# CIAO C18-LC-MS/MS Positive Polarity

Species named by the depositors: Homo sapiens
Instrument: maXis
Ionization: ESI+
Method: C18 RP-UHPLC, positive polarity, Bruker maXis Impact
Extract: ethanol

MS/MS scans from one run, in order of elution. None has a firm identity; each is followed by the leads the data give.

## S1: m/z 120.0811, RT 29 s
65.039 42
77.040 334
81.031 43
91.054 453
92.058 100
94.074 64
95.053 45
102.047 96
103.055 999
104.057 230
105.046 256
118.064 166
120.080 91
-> The ion is C8H10N+. A better scan would help confirm this.
Peak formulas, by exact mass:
- 65.039 C5H5+ (loss of C3H5N)
- 77.040 C6H5+ (loss of C2H5N)
- 91.054 C7H7+ (loss of CH3N)
- 103.055 C8H7+ (loss of NH3)

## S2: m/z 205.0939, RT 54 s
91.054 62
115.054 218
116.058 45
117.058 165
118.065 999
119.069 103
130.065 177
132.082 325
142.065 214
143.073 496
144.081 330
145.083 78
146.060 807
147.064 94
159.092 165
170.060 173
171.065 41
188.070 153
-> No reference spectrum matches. No confident formula. Fragments with one fitting formula: 144.081 C10H10N+, 132.082 C9H10N+, 91.054 C7H7+.

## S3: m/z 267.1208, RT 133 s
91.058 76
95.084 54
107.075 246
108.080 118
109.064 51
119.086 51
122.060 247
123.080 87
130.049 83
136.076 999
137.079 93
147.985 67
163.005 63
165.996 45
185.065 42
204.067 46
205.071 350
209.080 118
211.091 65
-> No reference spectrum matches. No confident formula. Fragments with one fitting formula: 136.076 C8H10NO+. Often a marker: 136.076 (tyrosine immonium); isomers are possible.

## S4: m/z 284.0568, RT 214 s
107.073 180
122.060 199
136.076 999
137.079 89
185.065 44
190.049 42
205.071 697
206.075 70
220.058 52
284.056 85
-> Tentatively Cc1c(OCC(F)(F)F)ccnc1CS(C)(=O)=O (C10H12F3NO3S, [M+H]+).
Possible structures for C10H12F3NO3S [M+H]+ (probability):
- Cc1c(OCC(F)(F)F)ccnc1CS(C)(=O)=O: 55%
- Cc1c(OCC(F)(F)F)ccnc1CS(=O)CO: 8%
- something else: 37%
Peak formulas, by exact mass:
- 107.073 C7H9N+•
- 122.060 C7H8NO+ (loss of C3H5F3O2S)
- 136.076 C8H10NO+ (loss of C2H3F3O2S)
- 190.049 C8H7F3NO+ (loss of C2H6O2S)
- 205.071 C9H10F3NO+•
- 220.058 C9H9F3NO2+ (loss of CH4OS)
- 284.056 precursor

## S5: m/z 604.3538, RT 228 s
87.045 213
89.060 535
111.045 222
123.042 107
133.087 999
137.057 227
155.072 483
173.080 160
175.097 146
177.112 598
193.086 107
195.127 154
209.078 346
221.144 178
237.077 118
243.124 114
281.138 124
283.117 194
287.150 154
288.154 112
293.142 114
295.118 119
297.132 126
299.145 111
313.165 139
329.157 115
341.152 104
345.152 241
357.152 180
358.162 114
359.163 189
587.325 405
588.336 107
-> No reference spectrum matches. No confident formula. Fragments with one fitting formula: 133.087 C6H13O3+, 89.060 C4H9O2+. Often a marker: 133.087 (polyethylene glycol unit), 89.060 (polyethylene glycol unit); isomers are possible.

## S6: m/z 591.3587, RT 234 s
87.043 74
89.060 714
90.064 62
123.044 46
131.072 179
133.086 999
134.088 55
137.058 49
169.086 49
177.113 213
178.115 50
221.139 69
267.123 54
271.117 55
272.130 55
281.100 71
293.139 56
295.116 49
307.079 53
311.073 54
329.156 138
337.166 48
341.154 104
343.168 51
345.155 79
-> Tentatively HO-PEG13-OH, OCCOCCOCCOCCOCCOCCOCCOCCOCCOCCOCCOCCOCCO (C26H54O14, [M+H]+). Another ion of the same compound would help confirm this.
Peak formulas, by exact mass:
- 89.060 C4H9O2+
- 133.086 C6H13O3+
- 169.086 C9H13O3+
- 177.113 C8H17O4+
- 221.139 C10H21O5+
- 267.123 C14H19O5+
- 271.117 C13H19O6+
- 293.139 C16H21O5+

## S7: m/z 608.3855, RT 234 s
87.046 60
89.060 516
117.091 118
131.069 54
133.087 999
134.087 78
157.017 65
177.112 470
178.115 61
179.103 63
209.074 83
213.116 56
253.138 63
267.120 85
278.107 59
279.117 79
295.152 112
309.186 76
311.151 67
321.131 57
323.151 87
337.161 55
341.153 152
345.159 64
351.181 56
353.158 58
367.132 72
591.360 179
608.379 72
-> Likely HO-PEG13-OH, OCCOCCOCCOCCOCCOCCOCCOCCOCCOCCOCCOCCOCCO (C26H54O14, [M+NH4]+).
Possible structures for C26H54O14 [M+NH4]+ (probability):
- HO-PEG13-OH, OCCOCCOCCOCCOCCOCCOCCOCCOCCOCCOCCOCCOCCO: 86%
- something else: 14%
Peak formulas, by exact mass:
- 89.060 C4H9O2+ from *CCOCCO
- 117.091 C6H13O2+
- 133.087 C6H13O3+ from *CCOCCOCCO
- 177.112 C8H17O4+ from *CCOCCOCCOCCO
- 309.186 C21H25O2+
- 311.151 C16H23O6+
- 323.151 C17H23O6+
- 591.360 C26H55O14+ (loss of NH3)

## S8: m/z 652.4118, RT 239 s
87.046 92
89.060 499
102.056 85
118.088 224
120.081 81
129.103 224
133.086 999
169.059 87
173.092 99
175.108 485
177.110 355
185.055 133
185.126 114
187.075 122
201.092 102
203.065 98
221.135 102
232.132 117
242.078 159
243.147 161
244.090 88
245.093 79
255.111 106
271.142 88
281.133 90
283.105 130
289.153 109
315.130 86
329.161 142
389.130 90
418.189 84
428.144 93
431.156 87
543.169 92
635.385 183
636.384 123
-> Likely HO-PEG14-OH, OCCOCCOCCOCCOCCOCCOCCOCCOCCOCCOCCOCCOCCOCCO (C28H58O15, [M+NH4]+).
Possible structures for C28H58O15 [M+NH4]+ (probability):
- HO-PEG14-OH, OCCOCCOCCOCCOCCOCCOCCOCCOCCOCCOCCOCCOCCOCCO: 85%
- something else: 15%
Peak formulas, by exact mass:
- 89.060 C4H9O2+ from *CCOCCO
- 133.086 C6H13O3+ from *CCOCCOCCO
- 201.092 C13H13O2+
- 242.078 C11H14O6+•
- 281.133 C22H17+
- 283.105 C10H19O9+
- 315.130 C11H23O10+
- 329.161 C16H25O7+
- 635.385 C28H59O15+ (loss of NH3)
- 636.384 C27H58NO15+ (loss of CH4)

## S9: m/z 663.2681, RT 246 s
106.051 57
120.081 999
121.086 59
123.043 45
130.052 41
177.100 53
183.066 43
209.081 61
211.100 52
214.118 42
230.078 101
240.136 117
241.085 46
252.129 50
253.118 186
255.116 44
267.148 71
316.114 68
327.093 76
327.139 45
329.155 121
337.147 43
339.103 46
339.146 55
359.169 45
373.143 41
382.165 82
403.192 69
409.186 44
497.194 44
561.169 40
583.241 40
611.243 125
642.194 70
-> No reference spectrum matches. No confident formula. Fragments with one fitting formula: 120.081 C8H10N+, 106.051 C3H8NO3+. Often a marker: 120.081 (phenylalanine immonium); isomers are possible.

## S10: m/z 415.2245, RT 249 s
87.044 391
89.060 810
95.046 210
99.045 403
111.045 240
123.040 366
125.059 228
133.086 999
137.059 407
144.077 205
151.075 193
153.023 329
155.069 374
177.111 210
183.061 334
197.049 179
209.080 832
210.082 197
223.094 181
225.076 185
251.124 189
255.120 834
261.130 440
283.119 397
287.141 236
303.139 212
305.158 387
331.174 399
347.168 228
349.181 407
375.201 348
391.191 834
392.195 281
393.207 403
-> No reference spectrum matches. No confident formula. Fragments with one fitting formula: 111.045 C6H7O2+, 89.060 C4H9O2+, 87.044 C4H7O2+. Often a marker: 89.060 (polyethylene glycol unit); isomers are possible.

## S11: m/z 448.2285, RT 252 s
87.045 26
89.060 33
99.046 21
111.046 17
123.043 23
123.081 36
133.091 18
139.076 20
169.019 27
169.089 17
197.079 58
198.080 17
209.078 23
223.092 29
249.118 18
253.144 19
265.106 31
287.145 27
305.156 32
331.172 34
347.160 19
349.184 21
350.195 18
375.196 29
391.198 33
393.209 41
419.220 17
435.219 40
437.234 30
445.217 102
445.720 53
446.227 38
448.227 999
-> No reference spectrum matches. No confident formula. Fragments with one fitting formula: 139.076 C8H11O2+, 89.060 C4H9O2+. Often a marker: 89.060 (polyethylene glycol unit); isomers are possible.

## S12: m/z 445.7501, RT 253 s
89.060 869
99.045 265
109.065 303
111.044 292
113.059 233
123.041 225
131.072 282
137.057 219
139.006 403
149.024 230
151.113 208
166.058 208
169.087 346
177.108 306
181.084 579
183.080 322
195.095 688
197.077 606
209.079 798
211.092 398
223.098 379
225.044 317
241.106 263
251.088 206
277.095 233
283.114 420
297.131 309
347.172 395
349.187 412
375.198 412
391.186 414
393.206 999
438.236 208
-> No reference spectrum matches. No confident formula. Fragments with one fitting formula: 99.045 C5H7O2+, 89.060 C4H9O2+. Often a marker: 89.060 (polyethylene glycol unit); isomers are possible.

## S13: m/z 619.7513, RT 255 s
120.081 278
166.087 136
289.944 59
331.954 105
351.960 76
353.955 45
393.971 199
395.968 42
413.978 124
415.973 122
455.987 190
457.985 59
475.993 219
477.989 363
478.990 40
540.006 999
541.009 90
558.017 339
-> Likely inorganic or metal-containing ion.

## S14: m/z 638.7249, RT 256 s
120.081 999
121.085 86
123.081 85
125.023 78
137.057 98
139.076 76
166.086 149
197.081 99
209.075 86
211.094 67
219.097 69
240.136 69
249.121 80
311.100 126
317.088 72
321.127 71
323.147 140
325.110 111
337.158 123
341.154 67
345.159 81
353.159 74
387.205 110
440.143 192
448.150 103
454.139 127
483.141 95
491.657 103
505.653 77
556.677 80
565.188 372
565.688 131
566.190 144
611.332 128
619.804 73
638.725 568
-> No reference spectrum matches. No confident formula. Fragments with one fitting formula: 120.081 C8H10N+. Often a marker: 120.081 (phenylalanine immonium); isomers are possible.

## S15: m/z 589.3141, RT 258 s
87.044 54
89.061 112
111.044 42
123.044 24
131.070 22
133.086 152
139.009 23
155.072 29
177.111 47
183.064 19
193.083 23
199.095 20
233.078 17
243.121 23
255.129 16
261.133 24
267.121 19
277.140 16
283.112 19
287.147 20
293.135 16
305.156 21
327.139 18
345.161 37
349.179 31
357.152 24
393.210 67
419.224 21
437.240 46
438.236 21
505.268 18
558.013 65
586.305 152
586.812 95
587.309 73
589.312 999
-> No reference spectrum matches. No confident formula. Fragments with one fitting formula: 87.044 C4H7O2+.

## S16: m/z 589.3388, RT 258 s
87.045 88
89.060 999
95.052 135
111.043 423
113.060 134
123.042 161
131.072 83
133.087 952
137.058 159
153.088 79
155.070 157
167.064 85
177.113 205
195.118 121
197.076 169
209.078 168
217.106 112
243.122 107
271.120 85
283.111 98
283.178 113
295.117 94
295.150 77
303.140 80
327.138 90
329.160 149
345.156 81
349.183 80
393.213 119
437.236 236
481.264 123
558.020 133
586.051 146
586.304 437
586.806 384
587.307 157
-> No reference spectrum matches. No confident formula. Fragments with one fitting formula: 133.087 C6H13O3+, 131.072 C6H11O3+, 89.060 C4H9O2+, 87.045 C4H7O2+. Often a marker: 133.087 (polyethylene glycol unit), 89.060 (polyethylene glycol unit); isomers are possible.
